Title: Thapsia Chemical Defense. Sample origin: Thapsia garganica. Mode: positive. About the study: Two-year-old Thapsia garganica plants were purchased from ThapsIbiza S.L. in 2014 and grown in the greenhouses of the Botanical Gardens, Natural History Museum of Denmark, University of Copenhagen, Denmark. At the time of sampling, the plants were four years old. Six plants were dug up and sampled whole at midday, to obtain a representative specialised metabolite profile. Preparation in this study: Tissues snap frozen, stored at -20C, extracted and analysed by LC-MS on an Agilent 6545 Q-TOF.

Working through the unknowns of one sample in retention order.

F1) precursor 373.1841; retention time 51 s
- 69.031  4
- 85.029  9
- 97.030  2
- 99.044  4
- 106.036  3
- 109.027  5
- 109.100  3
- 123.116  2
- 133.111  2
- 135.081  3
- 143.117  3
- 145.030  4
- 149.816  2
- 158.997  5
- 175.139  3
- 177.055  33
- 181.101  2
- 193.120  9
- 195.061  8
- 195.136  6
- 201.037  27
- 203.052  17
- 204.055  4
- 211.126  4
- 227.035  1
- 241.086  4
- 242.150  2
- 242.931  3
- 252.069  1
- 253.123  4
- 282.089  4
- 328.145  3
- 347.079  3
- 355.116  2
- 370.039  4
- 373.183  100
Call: Likely formula C16H30O8 ([M+Na]+, ion C16H30NaO8+). A better scan would help confirm this. Estimated probability 0.85.
Peak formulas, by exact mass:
- m/z 69.031 C2H6NaO+
- m/z 85.029 C4H5O2+
- m/z 99.044 C5H7O2+
- m/z 109.027 C6H5O2+
- m/z 109.100 C8H13+
- m/z 123.116 C9H15+
- m/z 135.081 C9H11O+
- m/z 177.055 C10H9O3+
- m/z 181.101 C14H13+
- m/z 193.120 C10H18NaO2+
- m/z 195.061 C8H12NaO4+
- m/z 195.136 C10H20NaO2+
- m/z 201.037 C6H10NaO6+
- m/z 203.052 C6H12NaO6+
- m/z 373.183 C16H30NaO8+ (precursor)

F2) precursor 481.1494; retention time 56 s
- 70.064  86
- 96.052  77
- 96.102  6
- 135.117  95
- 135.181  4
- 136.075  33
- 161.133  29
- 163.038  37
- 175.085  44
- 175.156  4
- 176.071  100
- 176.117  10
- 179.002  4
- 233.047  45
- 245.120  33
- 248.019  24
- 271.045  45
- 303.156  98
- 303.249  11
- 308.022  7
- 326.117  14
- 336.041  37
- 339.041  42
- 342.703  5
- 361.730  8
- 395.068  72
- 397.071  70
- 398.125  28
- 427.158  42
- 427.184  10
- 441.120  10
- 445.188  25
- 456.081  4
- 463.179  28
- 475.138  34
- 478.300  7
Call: Low-mass fragments fit 161.133 C12H17+, 135.117 C10H15+. Formula: undetermined. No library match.

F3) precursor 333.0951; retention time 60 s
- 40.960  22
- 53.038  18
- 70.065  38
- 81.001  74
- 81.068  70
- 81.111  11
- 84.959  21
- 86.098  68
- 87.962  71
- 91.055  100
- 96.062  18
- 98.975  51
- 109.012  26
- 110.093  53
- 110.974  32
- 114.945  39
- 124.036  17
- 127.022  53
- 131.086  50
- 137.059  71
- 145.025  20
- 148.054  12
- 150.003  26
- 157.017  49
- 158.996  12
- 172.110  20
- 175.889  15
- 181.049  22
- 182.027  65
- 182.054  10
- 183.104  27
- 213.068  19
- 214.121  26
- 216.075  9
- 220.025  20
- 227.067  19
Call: Low-mass fragments fit 131.086 C10H11+, 91.055 C7H7+, 70.065 C4H8N+, 53.038 C4H5+. Often a marker: 91.055 (benzyl or tropylium), 70.065 (proline immonium); isomers are possible. Formula: undetermined. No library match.

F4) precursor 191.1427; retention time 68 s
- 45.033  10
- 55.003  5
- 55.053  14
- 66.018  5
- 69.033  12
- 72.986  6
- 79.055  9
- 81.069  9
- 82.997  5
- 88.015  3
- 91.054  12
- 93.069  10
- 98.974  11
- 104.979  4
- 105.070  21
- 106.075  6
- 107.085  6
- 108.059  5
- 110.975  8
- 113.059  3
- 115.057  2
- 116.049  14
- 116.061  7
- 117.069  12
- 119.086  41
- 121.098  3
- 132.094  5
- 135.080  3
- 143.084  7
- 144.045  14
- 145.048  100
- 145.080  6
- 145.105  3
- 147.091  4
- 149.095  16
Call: Ion formula probably C13H19O+. Much of the strong signal is not assigned to this ion.

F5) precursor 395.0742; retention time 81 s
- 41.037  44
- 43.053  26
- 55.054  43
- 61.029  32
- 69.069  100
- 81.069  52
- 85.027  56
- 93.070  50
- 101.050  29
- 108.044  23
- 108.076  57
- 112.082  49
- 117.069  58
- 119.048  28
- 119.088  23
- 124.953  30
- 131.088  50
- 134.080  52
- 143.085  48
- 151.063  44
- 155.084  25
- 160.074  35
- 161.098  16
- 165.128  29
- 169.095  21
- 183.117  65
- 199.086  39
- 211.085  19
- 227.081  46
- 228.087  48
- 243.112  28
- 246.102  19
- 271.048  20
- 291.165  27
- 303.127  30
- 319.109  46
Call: Low-mass fragments fit 165.128 C11H17O+, 143.085 C11H11+, 134.080 C5H12NO3+, 117.069 C9H9+, 93.070 C7H9+, 69.069 C5H9+, 61.029 C2H5O2+, 55.054 C4H7+, 41.037 C3H5+. Formula: undetermined. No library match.

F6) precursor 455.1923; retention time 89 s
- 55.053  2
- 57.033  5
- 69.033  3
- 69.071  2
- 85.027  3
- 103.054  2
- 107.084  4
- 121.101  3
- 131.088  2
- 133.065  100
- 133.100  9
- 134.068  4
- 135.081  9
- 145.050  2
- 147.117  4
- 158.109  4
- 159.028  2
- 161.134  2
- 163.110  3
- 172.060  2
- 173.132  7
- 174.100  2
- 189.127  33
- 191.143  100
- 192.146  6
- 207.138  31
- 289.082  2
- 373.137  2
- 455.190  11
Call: Ion formula probably C22H31O10+. Estimated probability 0.51.
Peak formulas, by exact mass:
- m/z 57.033 C3H5O+
- m/z 107.084 C8H11+
- m/z 133.065 C9H9O+
- m/z 133.100 C10H13+
- m/z 135.081 C9H11O+
- m/z 147.117 C11H15+
- m/z 173.132 C13H17+
- m/z 189.127 C13H17O+
- m/z 191.143 C13H19O+
- m/z 207.138 C13H19O2+
- m/z 455.190 C22H31O10+ (precursor)

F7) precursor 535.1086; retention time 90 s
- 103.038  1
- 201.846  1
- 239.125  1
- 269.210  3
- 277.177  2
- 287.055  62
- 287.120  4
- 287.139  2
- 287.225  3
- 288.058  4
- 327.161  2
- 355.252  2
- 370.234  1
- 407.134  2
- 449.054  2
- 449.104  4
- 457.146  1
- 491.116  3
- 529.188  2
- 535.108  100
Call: Likely formula C24H22O14 ([M+H]+, ion C24H23O14+). A better scan would help confirm this. Estimated probability 0.74.
Chance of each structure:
- Luteolin 7-O-(6''-malonylglucoside), O=C(O)CC(=O)OCC1OC(Oc2cc(O)c3c(=O)cc(-c4ccc(O)c(O)c4)oc3c2)C(O)C(O)C1O as [M+H]+ (7%)
- O=C(O)CC(=O)OCC1OC(Oc2cc3c(O)cc(O)cc3[o+]c2-c2ccc(O)c(O)c2)C(O)C(O)C1O as [M]+ (7%)
- C=C(OO)C(=O)OCC1OC(Oc2cc3c(O)cc(O)cc3[o+]c2-c2ccc(O)c(O)c2)C(O)C(O)C1O as [M]+ (3%)
- O=C(O)CC(=O)OCC1OC(Oc2cc(O)c3c(=O)c(O)c(-c4ccc(O)cc4)oc3c2)C(O)C(O)C1O as [M+H]+ (3%)
- not listed (80%)
Peak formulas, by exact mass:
- m/z 287.055 C15H11O6+
- m/z 449.104 C21H21O11+
- m/z 491.116 C23H23O12+
- m/z 535.108 C24H23O14+ (precursor)

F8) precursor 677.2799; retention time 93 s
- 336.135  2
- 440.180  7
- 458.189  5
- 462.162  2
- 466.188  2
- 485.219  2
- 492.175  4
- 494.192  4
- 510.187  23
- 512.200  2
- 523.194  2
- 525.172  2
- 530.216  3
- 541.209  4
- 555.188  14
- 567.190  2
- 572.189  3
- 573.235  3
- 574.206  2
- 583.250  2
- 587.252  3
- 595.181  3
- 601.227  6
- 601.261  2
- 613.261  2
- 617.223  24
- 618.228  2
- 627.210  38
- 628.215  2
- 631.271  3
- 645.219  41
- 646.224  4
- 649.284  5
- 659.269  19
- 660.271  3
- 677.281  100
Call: Mass differences fit H2O to 659.269, CO to 649.284. Formula: undetermined. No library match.

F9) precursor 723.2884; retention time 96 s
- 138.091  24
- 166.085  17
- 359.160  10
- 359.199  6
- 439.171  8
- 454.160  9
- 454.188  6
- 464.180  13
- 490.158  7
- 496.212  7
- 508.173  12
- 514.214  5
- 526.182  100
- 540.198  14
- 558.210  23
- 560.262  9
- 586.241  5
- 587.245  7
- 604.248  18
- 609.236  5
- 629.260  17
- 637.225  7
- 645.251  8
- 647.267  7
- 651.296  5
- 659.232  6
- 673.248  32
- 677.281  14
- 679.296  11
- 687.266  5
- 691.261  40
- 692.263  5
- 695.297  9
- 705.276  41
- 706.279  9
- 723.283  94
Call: Mass differences fit H2O to 705.276, CH4O to 691.261, CO2 to 679.296, CH2O2 to 677.281. Ranked ion formulas (unconfirmed): C39H44N2NaO10+ (100% of fragment height); C41H43N2O10+ (96% of fragment height). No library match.

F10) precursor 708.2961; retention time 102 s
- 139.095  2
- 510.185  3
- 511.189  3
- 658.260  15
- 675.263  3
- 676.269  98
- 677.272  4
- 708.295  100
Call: Mass differences fit CH4O to 676.269. Ranked ion formulas (unconfirmed): C33H46N3O14+ (87% of fragment height). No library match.

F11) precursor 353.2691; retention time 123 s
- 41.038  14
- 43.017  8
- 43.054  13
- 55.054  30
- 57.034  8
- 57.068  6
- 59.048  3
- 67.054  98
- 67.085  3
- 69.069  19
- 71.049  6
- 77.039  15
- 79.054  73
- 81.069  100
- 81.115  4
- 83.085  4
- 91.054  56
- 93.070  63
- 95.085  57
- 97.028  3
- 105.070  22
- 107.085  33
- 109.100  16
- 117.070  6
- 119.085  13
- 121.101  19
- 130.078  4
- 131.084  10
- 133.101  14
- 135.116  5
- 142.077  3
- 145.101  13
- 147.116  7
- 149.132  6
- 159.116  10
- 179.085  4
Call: Probably MG 18:3, C21H36O4, as [M+H]+. Estimated probability 0.78.
Peak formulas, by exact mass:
- m/z 41.038 C3H5+
- m/z 43.017 C2H3O+
- m/z 43.054 C3H7+
- m/z 55.054 C4H7+
- m/z 57.034 C3H5O+
- m/z 67.054 C5H7+
- m/z 69.069 C5H9+
- m/z 71.049 C4H7O+
- m/z 77.039 C6H5+
- m/z 79.054 C6H7+
- m/z 81.069 C6H9+
- m/z 91.054 C7H7+
- m/z 93.070 C7H9+
- m/z 95.085 C7H11+
- m/z 105.070 C8H9+
- m/z 107.085 C8H11+
- m/z 109.100 C8H13+
- m/z 117.070 C9H9+
- m/z 119.085 C9H11+
- m/z 121.101 C9H13+
- m/z 131.084 C10H11+
- m/z 133.101 C10H13+
- m/z 135.116 C10H15+
- m/z 145.101 C11H13+
- m/z 147.116 C11H15+
- m/z 149.132 C11H17+
- m/z 159.116 C12H15+

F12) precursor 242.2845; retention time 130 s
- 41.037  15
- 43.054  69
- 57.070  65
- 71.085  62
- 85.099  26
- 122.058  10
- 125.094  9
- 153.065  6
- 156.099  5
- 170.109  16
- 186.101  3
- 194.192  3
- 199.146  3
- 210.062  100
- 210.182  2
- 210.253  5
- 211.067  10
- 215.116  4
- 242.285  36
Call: The ion is C16H36N+. Class: Organonitrogen compounds. Estimated probability 1.00.
Peak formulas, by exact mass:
- m/z 43.054 C3H7+
- m/z 57.070 C4H9+
- m/z 71.085 C5H11+
- m/z 242.285 C16H36N+ (precursor)

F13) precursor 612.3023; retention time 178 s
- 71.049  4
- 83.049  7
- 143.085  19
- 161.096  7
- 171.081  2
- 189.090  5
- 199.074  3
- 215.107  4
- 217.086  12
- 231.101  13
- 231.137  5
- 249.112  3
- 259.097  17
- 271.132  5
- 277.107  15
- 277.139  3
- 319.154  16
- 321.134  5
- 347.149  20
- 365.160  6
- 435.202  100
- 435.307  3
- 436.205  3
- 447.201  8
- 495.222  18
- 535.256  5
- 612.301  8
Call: Likely CC=C(C)C(=O)OC1C(C)=C2C(C1OC(=O)CCC)C(C)(OC(C)=O)CC(OC(=O)CCC)C1(O)C2OC(=O)C1(C)O (C30H42O12, [M+NH4]+). Estimated probability 0.72.
Chance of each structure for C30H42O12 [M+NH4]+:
- CC=C(C)C(=O)OC1C(C)=C2C(C1OC(=O)CCC)C(C)(OC(C)=O)CC(OC(=O)CCC)C1(O)C2OC(=O)C1(C)O (72%)
- not listed (28%)
Peak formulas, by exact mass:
- m/z 71.049 C4H7O+ from *C(=O)CCC
- m/z 83.049 C5H7O+ from *C(=O)C(C)=CC
- m/z 143.085 C11H11+
- m/z 161.096 C11H13O+
- m/z 189.090 C12H13O2+
- m/z 215.107 C14H15O2+
- m/z 217.086 C13H13O3+
- m/z 231.101 C14H15O3+
- m/z 231.137 C15H19O2+
- m/z 259.097 C15H15O4+
- m/z 271.132 C17H19O3+
- m/z 277.107 C15H17O5+
- m/z 319.154 C18H23O5+
- m/z 321.134 C17H21O6+
- m/z 347.149 C19H23O6+
- m/z 365.160 C19H25O7+
- m/z 435.202 C23H31O8+
- m/z 447.201 C24H31O8+
- m/z 495.222 C25H35O10+
- m/z 535.256 C28H39O10+
- m/z 612.301 C30H46NO12+ (precursor)

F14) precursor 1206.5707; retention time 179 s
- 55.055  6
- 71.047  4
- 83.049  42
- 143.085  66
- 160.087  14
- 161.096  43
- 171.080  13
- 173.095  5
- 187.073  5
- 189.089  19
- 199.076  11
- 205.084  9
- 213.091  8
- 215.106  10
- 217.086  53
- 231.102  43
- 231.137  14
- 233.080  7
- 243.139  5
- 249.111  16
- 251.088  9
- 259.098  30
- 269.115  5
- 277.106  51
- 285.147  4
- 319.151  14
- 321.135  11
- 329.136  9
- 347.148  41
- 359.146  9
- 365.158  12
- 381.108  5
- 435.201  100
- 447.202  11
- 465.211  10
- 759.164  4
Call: Tentatively CC=C(C)C(=O)OC1C(C)=C2C(C1OC(=O)CCC)C(C)(OC(C)=O)CC(OC(=O)CCC)C1(O)C2OC(=O)C1(C)O (C30H42O12, [2M+NH4]+). Another ion of the same compound would help confirm this. Estimated probability 0.65.
Peak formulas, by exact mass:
- m/z 55.055 C4H7+
- m/z 83.049 C5H7O+
- m/z 143.085 C11H11+
- m/z 160.087 C11H12O+•
- m/z 161.096 C11H13O+
- m/z 171.080 C12H11O+
- m/z 173.095 C12H13O+
- m/z 199.076 C13H11O2+
- m/z 205.084 C12H13O3+
- m/z 213.091 C14H13O2+
- m/z 215.106 C14H15O2+
- m/z 217.086 C13H13O3+
- m/z 231.102 C14H15O3+
- m/z 231.137 C15H19O2+
- m/z 233.080 C13H13O4+
- m/z 243.139 C16H19O2+
- m/z 249.111 C14H17O4+
- m/z 259.098 C15H15O4+
- m/z 269.115 C17H17O3+
- m/z 277.106 C15H17O5+
- m/z 285.147 C18H21O3+
- m/z 319.151 C18H23O5+
- m/z 329.136 C19H21O5+
- m/z 347.148 C19H23O6+
- m/z 359.146 C20H23O6+
- m/z 365.158 C19H25O7+
- m/z 435.201 C23H31O8+
- m/z 447.202 C24H31O8+
- m/z 465.211 C24H33O9+
- m/z 759.164 C31H35O22+

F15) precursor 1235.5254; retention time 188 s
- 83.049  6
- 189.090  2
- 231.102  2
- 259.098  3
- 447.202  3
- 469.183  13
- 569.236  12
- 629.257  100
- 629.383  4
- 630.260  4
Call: Ion formula probably C62H84NaO24+. Much of the strong signal is not assigned to this ion.

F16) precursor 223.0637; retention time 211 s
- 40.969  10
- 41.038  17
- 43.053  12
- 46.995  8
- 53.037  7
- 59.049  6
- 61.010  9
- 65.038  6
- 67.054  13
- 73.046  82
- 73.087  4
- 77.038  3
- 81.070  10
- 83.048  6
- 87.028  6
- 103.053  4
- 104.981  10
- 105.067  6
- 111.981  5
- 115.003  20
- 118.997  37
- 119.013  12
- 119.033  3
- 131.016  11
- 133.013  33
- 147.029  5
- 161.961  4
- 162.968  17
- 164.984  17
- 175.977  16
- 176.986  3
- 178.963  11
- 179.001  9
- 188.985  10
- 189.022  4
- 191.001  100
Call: Low-mass fragments fit 81.070 C6H9+, 67.054 C5H7+, 65.038 C5H5+, 59.049 C3H7O+, 41.038 C3H5+. Formula: undetermined. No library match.
